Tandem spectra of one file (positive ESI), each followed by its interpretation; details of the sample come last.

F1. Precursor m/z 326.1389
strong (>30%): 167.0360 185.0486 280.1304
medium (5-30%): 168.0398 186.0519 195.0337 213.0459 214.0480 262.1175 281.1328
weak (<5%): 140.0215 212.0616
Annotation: C19H20NO4+; most likely C19H19NO4 as [M+H]+. No structure assigned. Elutes at 4.7 min.

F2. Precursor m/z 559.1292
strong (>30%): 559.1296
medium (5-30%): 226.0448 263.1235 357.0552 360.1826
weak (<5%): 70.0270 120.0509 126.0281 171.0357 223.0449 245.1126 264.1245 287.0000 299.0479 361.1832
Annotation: Best ion formula, uncertain: C26H25ClN6NaO3S+. A better scan would help confirm this. (p = 0.68). Elutes at 6.3 min.
Possible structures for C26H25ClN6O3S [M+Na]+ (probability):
- N#CCCN(C1CCCC1)S(=O)(=O)c1ccc(Nc2ncc3c(n2)-c2ccc(Cl)cc2NC(=O)C3)cc1, p=8%
- [C-]#[N+]CCN(C1CCCC1)S(=O)(=O)c1ccc(Nc2ncc3c(n2)-c2ccc(Cl)cc2NC(=O)C3)cc1, p=3%
- not listed, p=89%
Peak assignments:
- 70.0270: CH5NNaO+
- 171.0357: C4H12ClN2OS+
- 226.0448: C11H13ClNS+
- 360.1826: C21H22N5O+
- 559.1296: C26H25ClN6NaO3S+ (precursor)

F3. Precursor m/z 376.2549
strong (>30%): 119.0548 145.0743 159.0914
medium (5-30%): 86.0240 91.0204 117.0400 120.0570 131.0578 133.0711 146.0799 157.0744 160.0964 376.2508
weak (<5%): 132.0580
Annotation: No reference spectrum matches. No confident formula. Small ions: 159.0914 C10H11N2+, 86.0240 C3H4NO2+. Commonly read as 159.0914 (tryptophan immonium), though other structures fit. Elutes at 5.8 min.

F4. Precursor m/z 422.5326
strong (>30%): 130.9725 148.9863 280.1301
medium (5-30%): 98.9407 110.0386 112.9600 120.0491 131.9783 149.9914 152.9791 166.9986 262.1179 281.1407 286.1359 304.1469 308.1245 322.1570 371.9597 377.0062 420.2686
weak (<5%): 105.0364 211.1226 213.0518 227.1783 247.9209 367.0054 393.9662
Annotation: Reads as inorganic or metal-containing ion. A better scan would help confirm this. (p = 0.78). Elutes at 4.5 min.

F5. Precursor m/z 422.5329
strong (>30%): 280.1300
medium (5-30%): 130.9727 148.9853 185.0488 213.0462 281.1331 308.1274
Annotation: Reads as inorganic or metal-containing ion. A better scan would help confirm this. (p = 0.78). Elutes at 4.5 min.

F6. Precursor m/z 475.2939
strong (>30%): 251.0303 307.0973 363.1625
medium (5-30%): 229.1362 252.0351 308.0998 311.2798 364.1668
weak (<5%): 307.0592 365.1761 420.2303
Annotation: Best ion formula, uncertain: C26H35N8O+. Another ion of the same compound would help confirm this. Much of the strong signal is not assigned to this ion. Elutes at 5.9 min.

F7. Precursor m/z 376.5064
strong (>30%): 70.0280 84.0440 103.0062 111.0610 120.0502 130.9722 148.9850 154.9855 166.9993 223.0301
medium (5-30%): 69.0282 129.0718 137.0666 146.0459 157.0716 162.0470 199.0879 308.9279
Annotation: Reads as inorganic or metal-containing ion. A better scan would help confirm this. (p = 0.75). Elutes at 4.4 min.

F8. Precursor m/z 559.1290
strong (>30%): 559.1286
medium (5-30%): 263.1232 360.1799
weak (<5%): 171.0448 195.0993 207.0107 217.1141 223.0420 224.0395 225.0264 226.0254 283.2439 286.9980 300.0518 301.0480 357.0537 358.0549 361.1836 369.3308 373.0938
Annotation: Best ion formula, uncertain: C26H25ClN6NaO3S+. A better scan would help confirm this. (p = 0.69). Elutes at 6.2 min.
Possible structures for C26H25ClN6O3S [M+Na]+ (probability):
- N#CCCN(C1CCCC1)S(=O)(=O)c1ccc(Nc2ncc3c(n2)-c2ccc(Cl)cc2NC(=O)C3)cc1, p=8%
- [C-]#[N+]CCN(C1CCCC1)S(=O)(=O)c1ccc(Nc2ncc3c(n2)-c2ccc(Cl)cc2NC(=O)C3)cc1, p=3%
- not listed, p=89%

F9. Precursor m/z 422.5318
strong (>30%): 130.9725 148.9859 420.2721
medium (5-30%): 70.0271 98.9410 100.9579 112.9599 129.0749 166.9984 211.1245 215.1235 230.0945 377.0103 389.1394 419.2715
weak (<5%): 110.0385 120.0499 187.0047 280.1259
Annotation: Reads as inorganic or metal-containing ion. (p = 0.80). Elutes at 4.8 min.

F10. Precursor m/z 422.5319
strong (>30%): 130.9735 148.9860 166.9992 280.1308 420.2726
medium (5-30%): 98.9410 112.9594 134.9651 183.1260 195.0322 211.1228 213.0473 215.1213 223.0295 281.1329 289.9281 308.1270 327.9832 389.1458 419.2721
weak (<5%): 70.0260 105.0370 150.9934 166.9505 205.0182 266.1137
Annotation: Reads as inorganic or metal-containing ion. A better scan would help confirm this. (p = 0.78). Elutes at 4.7 min.

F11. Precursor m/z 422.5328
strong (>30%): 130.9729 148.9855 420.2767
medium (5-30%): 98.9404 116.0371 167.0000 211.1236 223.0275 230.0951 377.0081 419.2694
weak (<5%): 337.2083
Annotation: Reads as inorganic or metal-containing ion. (p = 0.80). Elutes at 4.8 min.

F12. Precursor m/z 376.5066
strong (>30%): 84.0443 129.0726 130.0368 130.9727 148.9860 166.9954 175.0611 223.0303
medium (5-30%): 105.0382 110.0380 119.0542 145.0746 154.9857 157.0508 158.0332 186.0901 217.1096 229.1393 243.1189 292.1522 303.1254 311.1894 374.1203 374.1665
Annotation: Reads as inorganic or metal-containing ion. A better scan would help confirm this. (p = 0.76). Elutes at 4.4 min.

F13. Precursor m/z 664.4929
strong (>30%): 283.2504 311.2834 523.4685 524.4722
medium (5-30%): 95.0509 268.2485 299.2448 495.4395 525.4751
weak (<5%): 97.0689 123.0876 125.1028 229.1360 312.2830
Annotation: The ion is C35H71NO8P+. Elutes at 6.2 min.

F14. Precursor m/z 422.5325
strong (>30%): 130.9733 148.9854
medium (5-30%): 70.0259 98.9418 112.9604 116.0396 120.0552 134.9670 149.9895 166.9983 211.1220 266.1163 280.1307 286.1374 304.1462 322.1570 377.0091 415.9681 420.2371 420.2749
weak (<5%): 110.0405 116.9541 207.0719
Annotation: Reads as inorganic or metal-containing ion. (p = 0.80). Elutes at 4.5 min.

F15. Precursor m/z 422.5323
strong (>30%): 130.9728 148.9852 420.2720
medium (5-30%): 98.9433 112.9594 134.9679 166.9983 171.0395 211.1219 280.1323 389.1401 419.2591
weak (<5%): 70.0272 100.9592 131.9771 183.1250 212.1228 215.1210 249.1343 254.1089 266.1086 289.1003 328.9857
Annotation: Reads as inorganic or metal-containing ion. (p = 0.80). Elutes at 4.7 min.

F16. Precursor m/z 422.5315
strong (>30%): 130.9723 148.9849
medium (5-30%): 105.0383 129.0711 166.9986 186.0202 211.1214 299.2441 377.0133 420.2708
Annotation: Reads as inorganic or metal-containing ion. (p = 0.80). Elutes at 5.4 min.

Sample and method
Sample origin: Staphylococcus sp.
MS platform: impact HD
Setting: human skin isolate
Medium: TSB
Extract: SPE HLB, 100% MeOH elution
Material: culture extract of skin isolate
Data set: Human Skin Microbiome Isolates
Accession: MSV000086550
